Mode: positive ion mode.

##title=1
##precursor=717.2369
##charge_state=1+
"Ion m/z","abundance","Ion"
"91.0544","0.05","C7H7+"
"106.0652","1.00","C7H8N+"
"114.0372","0.05","C5H8NS+"
"128.0529","0.16","C6H10NS+"
"146.0604","0.06","C9H8NO+"
"147.0920","0.07","C9H11N2+"
"151.0867","0.06","C8H11N2O+"
"160.0428","0.19","C6H10NO2S+"
"174.0584","0.37","C7H12NO2S+"
"175.0871","0.10","C10H11N2O+"
"189.0699","0.05",""
"191.0849","0.25",""
"201.0663","0.15",""
"219.0764","0.07","C11H11N2O3+"
"259.0723","0.05",""
"306.1231","0.09",""
"307.1089","0.09",""
"324.1372","0.46",""
"333.0891","0.09",""
"334.1183","0.14",""
"514.2131","0.09",""
"524.1954","0.05",""
//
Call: Composition C32H41N6O9S2+; not identified further. Class: Carboxylic acids and derivatives. Elutes at 563 s.

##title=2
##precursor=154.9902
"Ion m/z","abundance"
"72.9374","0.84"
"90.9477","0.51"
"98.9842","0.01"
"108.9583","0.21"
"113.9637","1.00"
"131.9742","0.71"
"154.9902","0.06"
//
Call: Reads as inorganic or metal-containing ion. Elutes at 564 s.

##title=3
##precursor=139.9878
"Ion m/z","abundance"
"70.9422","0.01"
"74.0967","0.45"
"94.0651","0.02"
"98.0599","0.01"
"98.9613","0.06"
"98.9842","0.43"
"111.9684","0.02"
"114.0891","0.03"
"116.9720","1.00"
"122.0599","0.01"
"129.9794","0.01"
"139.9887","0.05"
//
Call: Reads as inorganic or metal-containing ion. Elutes at 565 s.

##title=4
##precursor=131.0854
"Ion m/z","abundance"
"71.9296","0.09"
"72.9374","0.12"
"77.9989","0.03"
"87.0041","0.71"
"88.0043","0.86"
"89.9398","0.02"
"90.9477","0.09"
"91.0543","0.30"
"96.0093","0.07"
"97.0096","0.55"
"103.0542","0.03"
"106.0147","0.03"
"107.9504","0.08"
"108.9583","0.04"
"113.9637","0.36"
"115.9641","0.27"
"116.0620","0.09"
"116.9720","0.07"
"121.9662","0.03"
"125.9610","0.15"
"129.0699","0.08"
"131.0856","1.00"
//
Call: Best ion formula, uncertain: C10H11+. Much of the strong signal is not assigned to this ion. Elutes at 568 s.

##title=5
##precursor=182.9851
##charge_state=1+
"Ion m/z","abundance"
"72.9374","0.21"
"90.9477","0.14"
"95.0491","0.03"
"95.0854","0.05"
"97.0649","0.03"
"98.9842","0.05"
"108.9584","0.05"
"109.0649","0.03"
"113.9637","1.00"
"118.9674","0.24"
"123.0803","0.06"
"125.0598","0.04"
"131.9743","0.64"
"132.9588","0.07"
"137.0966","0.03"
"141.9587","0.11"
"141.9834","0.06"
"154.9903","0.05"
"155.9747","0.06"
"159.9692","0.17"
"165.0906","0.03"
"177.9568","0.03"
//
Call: Reads as inorganic or metal-containing ion. Elutes at 570 s.

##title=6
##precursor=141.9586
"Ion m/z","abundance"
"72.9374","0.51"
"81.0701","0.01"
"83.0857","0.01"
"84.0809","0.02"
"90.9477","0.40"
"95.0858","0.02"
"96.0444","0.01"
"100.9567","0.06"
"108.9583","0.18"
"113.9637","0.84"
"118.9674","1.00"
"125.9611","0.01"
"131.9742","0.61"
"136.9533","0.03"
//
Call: Reads as inorganic or metal-containing ion. Elutes at 570 s.

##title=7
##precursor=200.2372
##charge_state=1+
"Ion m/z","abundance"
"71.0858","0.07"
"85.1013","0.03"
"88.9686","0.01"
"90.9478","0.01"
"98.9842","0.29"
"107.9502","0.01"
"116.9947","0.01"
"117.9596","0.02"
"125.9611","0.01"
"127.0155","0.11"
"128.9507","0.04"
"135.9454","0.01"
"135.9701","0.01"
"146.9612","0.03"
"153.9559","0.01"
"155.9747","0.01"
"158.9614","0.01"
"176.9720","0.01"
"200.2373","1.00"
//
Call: Best ion formula, uncertain: C13H30N+. Elutes at 571 s.

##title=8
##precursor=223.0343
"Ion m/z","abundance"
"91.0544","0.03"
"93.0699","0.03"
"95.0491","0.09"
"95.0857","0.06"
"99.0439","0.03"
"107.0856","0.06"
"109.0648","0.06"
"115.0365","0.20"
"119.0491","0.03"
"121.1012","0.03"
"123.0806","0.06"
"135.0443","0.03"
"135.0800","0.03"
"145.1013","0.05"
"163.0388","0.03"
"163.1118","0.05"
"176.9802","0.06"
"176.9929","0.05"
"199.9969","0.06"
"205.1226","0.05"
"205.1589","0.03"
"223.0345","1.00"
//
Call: Composition C5H13NaO6P+; not identified further. This ion alone may not settle the call. Elutes at 572 s.

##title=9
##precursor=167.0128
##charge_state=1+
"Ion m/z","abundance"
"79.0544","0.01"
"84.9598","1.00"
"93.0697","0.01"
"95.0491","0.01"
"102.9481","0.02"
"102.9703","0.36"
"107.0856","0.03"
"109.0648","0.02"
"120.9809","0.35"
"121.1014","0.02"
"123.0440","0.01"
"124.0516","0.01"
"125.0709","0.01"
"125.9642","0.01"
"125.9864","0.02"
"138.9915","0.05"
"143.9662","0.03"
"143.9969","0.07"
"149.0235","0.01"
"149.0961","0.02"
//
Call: Reads as inorganic or metal-containing ion. Elutes at 573 s.

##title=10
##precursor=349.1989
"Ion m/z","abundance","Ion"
"91.0542","0.08","C7H7+"
"95.0855","0.01",""
"99.0441","0.01","C5H7O2+"
"114.0372","0.01",""
"119.0855","0.15","C9H11+"
"120.0888","0.03",""
"160.0425","0.03",""
"207.0999","0.01","C10H16NaO3+"
"228.2323","0.01",""
"249.1469","0.01","C13H22NaO3+"
"256.2637","0.03",""
"257.2663","0.01",""
"331.1879","0.02","C18H28NaO4+"
"349.1989","1.00","precursor"
//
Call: Best ion formula, uncertain: C18H30NaO5+. Elutes at 578 s.

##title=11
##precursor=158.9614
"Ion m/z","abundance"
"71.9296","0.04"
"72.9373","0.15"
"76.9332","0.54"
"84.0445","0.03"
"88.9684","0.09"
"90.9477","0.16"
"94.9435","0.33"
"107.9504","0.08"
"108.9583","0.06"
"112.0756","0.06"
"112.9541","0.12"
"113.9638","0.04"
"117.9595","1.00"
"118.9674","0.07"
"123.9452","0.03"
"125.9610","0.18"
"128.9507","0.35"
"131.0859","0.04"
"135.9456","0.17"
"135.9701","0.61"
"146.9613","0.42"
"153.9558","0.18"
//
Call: Reads as inorganic or metal-containing ion. Elutes at 578 s.

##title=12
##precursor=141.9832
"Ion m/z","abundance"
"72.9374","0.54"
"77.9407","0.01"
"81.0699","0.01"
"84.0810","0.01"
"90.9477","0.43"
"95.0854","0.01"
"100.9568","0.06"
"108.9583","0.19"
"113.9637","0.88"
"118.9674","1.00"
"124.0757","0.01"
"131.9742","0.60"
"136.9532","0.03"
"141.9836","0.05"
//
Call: Reads as inorganic or metal-containing ion. Elutes at 579 s.

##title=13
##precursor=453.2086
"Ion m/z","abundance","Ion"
"79.0538","0.01","C6H7+"
"82.9077","0.01",""
"91.0539","0.01","C7H7+"
"97.1007","0.02","C7H13+"
"116.9236","0.01",""
"123.0801","0.02","C8H11O+"
"125.0957","0.06","C8H13O+"
"152.0169","0.01",""
"189.1107","0.03",""
"209.0786","0.30","C9H14NaO4+"
"220.7760","0.01",""
"245.1372","0.02",""
"251.1252","0.02","C12H20NaO4+"
"265.1042","0.11","C12H18NaO5+"
"267.1198","0.03","C12H20NaO5+"
"337.1902","0.02",""
"398.1288","0.01",""
"404.7670","0.01",""
"453.2067","1.00","precursor"
//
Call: C21H34NaO9+; most likely C21H34O9 as [M+Na]+. No structure assigned. Elutes at 588 s.

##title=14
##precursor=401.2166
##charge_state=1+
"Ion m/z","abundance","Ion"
"79.0544","0.08","C6H7+"
"81.0701","0.10","C6H9+"
"83.0856","1.00","C6H11+"
"93.0699","0.04","C7H9+"
"95.0855","0.03",""
"97.1012","0.50","C7H13+"
"100.1121","0.04",""
"107.0855","0.18","C8H11+"
"111.0804","0.35","C7H11O+"
"123.0423","0.03",""
"125.0962","0.44","C8H13O+"
"129.0907","0.04","C7H13O2+"
"135.0805","0.05","C9H11O+"
"157.0861","0.11","C8H13O3+"
"172.9429","0.04",""
"175.0967","0.31","C8H15O4+"
"189.1121","0.32","C9H17O4+"
"190.9535","0.04",""
"213.1114","0.15","C11H17O4+"
"227.1282","0.17","C12H19O4+"
"383.2059","0.05","C20H31O7+"
"401.2171","0.54","precursor"
//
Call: Best ion formula, uncertain: C20H33O8+. Elutes at 588 s.

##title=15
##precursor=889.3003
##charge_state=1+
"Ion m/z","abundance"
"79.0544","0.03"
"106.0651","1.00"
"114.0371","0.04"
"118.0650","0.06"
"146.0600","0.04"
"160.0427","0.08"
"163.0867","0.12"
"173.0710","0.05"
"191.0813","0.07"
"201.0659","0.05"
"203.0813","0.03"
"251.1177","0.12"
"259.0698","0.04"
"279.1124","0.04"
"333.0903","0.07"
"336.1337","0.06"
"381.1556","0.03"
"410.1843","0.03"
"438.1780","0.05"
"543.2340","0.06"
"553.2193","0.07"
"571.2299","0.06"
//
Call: By mass alone: 118.0650 C8H8N+, 106.0651 C7H8N+. No formula scored well. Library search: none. Elutes at 589 s.

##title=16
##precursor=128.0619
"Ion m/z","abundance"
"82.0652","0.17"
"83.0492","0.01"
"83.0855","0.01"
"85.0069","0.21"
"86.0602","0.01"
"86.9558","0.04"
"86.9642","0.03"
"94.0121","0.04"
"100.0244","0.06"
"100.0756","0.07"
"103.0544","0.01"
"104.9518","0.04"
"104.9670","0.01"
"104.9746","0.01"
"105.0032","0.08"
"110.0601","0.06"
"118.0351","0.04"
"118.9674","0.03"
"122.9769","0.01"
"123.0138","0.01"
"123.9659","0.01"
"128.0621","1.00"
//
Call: No formula scored well. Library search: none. Elutes at 590 s.

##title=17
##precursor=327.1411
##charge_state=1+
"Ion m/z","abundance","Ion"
"81.0701","0.05","C6H9+"
"89.0597","0.03","C4H9O2+"
"93.0702","0.05","C7H9+"
"95.0858","0.04","C7H11+"
"96.9952","0.03",""
"107.0853","0.04","C8H11+"
"109.1013","0.04","C8H13+"
"127.1120","0.04","C8H15O+"
"130.0649","0.04",""
"137.0591","0.15","C8H9O2+"
"151.1116","0.03","C10H15O+"
"163.0768","0.03",""
"163.1116","0.21","C11H15O+"
"198.1279","0.12",""
"199.1314","0.13","C9H20NaO3+"
"213.0741","0.16","C8H14NaO5+"
"223.0943","0.30","C10H16NaO4+"
"249.1836","0.16",""
"277.0855","0.04",""
"310.3095","0.04",""
"310.3448","0.05",""
"327.1416","1.00","precursor"
//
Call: Best ion formula, uncertain: C14H24NaO7+. Elutes at 593 s.
Possible structures for C14H24O7 [M+Na]+ (probability): [4-propanoyloxy-3-(propanoyloxymethoxy)butyl] propanoate, CCC(=O)OCCC(COC(=O)CC)OCOC(=O)CC: 23%; something else: 77%

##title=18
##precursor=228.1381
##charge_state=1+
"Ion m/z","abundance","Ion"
"143.0730","0.02",""
"144.0808","0.17","C10H10N+"
"160.0753","0.01",""
"172.0757","1.00","C11H10NO+"
"228.1383","0.20","precursor"
//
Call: C15H18NO+; most likely C15H17NO as [M+H]+. No structure assigned. Elutes at 593 s.
Possible structures for C15H17NO [M+H]+ (probability): 4-(4-butoxyphenyl)pyridine, CCCCOc1ccc(-c2ccncc2)cc1: 13%; something else: 87%

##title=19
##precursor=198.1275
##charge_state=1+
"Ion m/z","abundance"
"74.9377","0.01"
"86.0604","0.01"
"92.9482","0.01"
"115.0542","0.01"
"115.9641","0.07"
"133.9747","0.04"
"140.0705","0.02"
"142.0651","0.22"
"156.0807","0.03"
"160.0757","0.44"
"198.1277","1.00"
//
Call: Composition C14H16N+; not identified further. Elutes at 594 s.

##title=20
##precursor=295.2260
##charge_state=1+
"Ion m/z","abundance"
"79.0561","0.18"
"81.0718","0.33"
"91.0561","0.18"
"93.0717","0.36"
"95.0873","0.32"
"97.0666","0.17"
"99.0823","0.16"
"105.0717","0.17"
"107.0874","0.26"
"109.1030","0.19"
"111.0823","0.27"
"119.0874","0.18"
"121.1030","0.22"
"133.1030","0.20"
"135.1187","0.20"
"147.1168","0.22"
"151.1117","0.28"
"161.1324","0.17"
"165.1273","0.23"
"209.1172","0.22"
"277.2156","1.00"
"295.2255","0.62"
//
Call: Composition C18H31O3+; not identified further. This scan alone may not settle the call. Much of the strong signal is not assigned to this ion. Elutes at 595 s.

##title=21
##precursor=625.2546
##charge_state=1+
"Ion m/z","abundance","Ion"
"121.0647","0.32","C8H9O+"
"137.0597","0.06","C8H9O2+"
"138.0914","0.05","C8H12NO+"
"164.0706","0.04","C9H10NO2+"
"186.0313","0.05",""
"201.0544","0.16","C12H9O3+"
"205.0648","0.06","C15H9O+"
"233.0596","0.12","C16H9O2+"
"237.0907","0.08","C16H13O2+"
"250.0624","0.08",""
"264.0776","0.05",""
"265.0856","0.22","C17H13O3+"
"278.0568","0.06",""
"292.0723","0.19","C18H12O4+•"
"293.0800","0.26","C18H13O4+"
"297.1111","0.05","C18H17O4+"
"307.0956","0.50","C19H15O4+"
"308.0670","0.13","C18H12O5+•"
"323.0912","0.10","C19H15O5+"
"325.1067","1.00","C19H17O5+"
"351.0863","0.65","C20H15O6+"
"462.1909","0.27","C27H28NO6+"
//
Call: Tentatively Grossamide or its isomer, COc1cc(C2Oc3c(OC)cc(C=CC(=O)NCCc4ccc(O)cc4)cc3C2C(=O)NCCc2ccc(O)cc2)ccc1O (C36H36N2O8, [M+H]+). Elutes at 597 s.
Possible structures for C36H36N2O8 [M+H]+ (probability): Grossamide or its isomer, COc1cc(C2Oc3c(OC)cc(C=CC(=O)NCCc4ccc(O)cc4)cc3C2C(=O)NCCc2ccc(O)cc2)ccc1O: 54%; COc1cc(C=C(C(=O)NCCc2ccc(O)cc2)C(=Cc2ccc(O)c(OC)c2)C(=O)NCCc2ccc(O)cc2)ccc1O: 3%; something else: 43%

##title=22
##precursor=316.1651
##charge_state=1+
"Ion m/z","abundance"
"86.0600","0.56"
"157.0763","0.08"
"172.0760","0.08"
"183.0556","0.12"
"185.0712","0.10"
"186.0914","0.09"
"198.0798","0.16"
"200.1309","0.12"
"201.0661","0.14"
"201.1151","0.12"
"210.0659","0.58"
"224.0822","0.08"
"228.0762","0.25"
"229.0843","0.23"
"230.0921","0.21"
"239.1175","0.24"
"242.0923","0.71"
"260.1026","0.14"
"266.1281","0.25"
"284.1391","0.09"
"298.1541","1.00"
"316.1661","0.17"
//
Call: Probably not a sample metabolite as such: calcium adduct ion, CaC11H29N2O4Na+. Elutes at 598 s.

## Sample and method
Mass spectrometer: Q Exactive
Preparation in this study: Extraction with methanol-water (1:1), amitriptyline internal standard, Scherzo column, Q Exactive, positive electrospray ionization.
Sample metadata: run type: pooled QC; method: Scherzo column, positive ESI, Q Exactive
Study: Tomato Endophyte Positive Mode
Tags: Tomato, Endophyte
Repository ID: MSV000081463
